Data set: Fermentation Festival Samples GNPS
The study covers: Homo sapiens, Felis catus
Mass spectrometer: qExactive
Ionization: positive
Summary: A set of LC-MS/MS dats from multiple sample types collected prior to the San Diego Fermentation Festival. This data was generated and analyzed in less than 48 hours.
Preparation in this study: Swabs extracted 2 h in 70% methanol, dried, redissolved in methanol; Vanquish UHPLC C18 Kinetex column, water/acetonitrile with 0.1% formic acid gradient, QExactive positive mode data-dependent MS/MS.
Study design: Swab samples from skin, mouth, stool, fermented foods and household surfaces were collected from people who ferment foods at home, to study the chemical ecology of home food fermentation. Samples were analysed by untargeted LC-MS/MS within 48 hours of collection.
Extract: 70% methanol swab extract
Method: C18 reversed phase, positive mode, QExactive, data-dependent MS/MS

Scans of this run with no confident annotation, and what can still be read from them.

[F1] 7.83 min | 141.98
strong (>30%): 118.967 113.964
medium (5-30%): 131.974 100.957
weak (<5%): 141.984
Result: Likely inorganic or metal-containing ion.

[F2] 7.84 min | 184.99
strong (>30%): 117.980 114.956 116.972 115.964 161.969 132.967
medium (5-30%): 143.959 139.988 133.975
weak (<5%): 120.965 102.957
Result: Likely inorganic or metal-containing ion.

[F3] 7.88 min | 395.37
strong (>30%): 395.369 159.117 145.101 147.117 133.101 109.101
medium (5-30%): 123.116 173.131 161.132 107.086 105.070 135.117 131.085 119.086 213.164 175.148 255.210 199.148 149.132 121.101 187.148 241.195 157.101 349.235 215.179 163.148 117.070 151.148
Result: Low-mass fragments fit 163.148 C12H19+, 161.132 C12H17+, 159.117 C12H15+, 157.101 C12H13+, 151.148 C11H19+, 149.132 C11H17+, 147.117 C11H15+, 145.101 C11H13+, 135.117 C10H15+, 133.101 C10H13+, 131.085 C10H11+, 123.116 C9H15+, 119.086 C9H11+, 117.070 C9H9+, 109.101 C8H13+, 107.086 C8H11+, 105.070 C8H9+.

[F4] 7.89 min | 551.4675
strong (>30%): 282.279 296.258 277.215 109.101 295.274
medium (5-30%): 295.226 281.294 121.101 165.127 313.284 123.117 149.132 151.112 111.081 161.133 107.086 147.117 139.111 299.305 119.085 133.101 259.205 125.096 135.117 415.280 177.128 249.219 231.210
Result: Low-mass fragments fit 161.133 C12H17+, 151.112 C10H15O+, 149.132 C11H17+, 147.117 C11H15+, 135.117 C10H15+, 133.101 C10H13+, 125.096 C8H13O+, 123.117 C9H15+, 119.085 C9H11+, 111.081 C7H11O+, 109.101 C8H13+, 107.086 C8H11+.

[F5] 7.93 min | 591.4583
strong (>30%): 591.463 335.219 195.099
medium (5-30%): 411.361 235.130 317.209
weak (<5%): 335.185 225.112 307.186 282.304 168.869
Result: No annotation.

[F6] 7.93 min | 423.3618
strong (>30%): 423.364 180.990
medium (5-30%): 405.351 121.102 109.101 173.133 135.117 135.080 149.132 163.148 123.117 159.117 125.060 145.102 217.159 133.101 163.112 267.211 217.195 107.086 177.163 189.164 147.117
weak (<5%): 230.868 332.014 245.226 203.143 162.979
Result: Low-mass fragments fit 173.133 C13H17+, 163.148 C12H19+, 163.112 C11H15O+, 159.117 C12H15+, 149.132 C11H17+, 147.117 C11H15+, 145.102 C11H13+, 135.117 C10H15+, 133.101 C10H13+, 125.060 C7H9O2+, 123.117 C9H15+, 109.101 C8H13+, 107.086 C8H11+.

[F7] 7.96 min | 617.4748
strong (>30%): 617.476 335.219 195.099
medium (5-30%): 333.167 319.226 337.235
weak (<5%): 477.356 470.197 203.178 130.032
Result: No annotation.

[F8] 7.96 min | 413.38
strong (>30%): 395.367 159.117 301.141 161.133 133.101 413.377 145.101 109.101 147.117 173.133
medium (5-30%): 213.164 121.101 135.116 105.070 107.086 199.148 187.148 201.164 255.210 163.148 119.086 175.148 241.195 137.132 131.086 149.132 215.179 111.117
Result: Low-mass fragments fit 173.133 C13H17+, 163.148 C12H19+, 161.133 C12H17+, 159.117 C12H15+, 149.132 C11H17+, 147.117 C11H15+, 145.101 C11H13+, 137.132 C10H17+, 135.116 C10H15+, 133.101 C10H13+, 131.086 C10H11+, 119.086 C9H11+, 111.117 C8H15+, 109.101 C8H13+, 107.086 C8H11+, 105.070 C8H9+.

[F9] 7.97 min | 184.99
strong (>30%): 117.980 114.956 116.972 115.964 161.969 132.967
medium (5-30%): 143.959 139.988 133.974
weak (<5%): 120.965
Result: Likely inorganic or metal-containing ion.

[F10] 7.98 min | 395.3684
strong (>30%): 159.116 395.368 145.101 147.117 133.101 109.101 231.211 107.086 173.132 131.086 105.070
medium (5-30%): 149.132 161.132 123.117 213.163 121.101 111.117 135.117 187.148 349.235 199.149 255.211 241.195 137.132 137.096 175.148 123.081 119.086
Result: Low-mass fragments fit 173.132 C13H17+, 161.132 C12H17+, 159.116 C12H15+, 149.132 C11H17+, 147.117 C11H15+, 145.101 C11H13+, 137.132 C10H17+, 137.096 C9H13O+, 135.117 C10H15+, 133.101 C10H13+, 131.086 C10H11+, 123.117 C9H15+, 123.081 C8H11O+, 119.086 C9H11+, 111.117 C8H15+, 109.101 C8H13+, 107.086 C8H11+, 105.070 C8H9+.

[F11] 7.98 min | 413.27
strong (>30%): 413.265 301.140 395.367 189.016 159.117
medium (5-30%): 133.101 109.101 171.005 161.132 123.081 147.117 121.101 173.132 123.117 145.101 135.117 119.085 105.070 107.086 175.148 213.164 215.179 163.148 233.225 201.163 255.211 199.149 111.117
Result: Low-mass fragments fit 173.132 C13H17+, 163.148 C12H19+, 161.132 C12H17+, 159.117 C12H15+, 147.117 C11H15+, 145.101 C11H13+, 135.117 C10H15+, 133.101 C10H13+, 123.117 C9H15+, 123.081 C8H11O+, 119.085 C9H11+, 111.117 C8H15+, 109.101 C8H13+, 107.086 C8H11+, 105.070 C8H9+.

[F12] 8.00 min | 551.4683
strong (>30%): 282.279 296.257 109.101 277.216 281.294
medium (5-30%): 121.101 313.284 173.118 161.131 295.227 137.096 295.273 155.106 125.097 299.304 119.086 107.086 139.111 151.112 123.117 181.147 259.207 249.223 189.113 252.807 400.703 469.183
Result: Low-mass fragments fit 173.118 C9H17O3+, 137.096 C9H13O+, 125.097 C8H13O+, 123.117 C9H15+, 119.086 C9H11+, 109.101 C8H13+, 107.086 C8H11+.

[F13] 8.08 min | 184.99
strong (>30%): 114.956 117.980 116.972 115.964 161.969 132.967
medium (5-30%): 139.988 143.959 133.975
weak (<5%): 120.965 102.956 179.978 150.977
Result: Likely inorganic or metal-containing ion.

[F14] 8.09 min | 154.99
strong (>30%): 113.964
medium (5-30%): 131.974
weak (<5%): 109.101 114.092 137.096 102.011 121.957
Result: Probably not a sample metabolite as such: iron adduct ion, FeC4H7N2O+.

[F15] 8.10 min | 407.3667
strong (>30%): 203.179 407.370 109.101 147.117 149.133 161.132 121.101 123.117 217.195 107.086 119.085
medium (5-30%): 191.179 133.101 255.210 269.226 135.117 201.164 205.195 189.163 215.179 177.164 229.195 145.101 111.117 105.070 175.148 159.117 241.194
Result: Low-mass fragments fit 161.132 C12H17+, 159.117 C12H15+, 149.133 C11H17+, 147.117 C11H15+, 145.101 C11H13+, 135.117 C10H15+, 133.101 C10H13+, 123.117 C9H15+, 119.085 C9H11+, 111.117 C8H15+, 109.101 C8H13+, 107.086 C8H11+, 105.070 C8H9+.

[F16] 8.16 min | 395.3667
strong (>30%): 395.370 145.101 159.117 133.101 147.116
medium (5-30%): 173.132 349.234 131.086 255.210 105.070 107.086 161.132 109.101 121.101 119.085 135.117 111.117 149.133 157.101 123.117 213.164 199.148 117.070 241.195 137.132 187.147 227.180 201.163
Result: Low-mass fragments fit 173.132 C13H17+, 161.132 C12H17+, 159.117 C12H15+, 157.101 C12H13+, 149.133 C11H17+, 147.116 C11H15+, 145.101 C11H13+, 137.132 C10H17+, 135.117 C10H15+, 133.101 C10H13+, 131.086 C10H11+, 123.117 C9H15+, 119.085 C9H11+, 117.070 C9H9+, 111.117 C8H15+, 109.101 C8H13+, 107.086 C8H11+, 105.070 C8H9+.

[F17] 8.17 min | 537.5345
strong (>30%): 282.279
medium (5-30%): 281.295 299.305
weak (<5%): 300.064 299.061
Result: Unassigned.

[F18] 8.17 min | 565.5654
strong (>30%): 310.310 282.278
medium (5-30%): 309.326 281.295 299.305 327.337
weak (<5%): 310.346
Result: No annotation.

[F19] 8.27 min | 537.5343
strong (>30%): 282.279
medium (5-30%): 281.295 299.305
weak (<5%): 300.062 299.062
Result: Unknown.
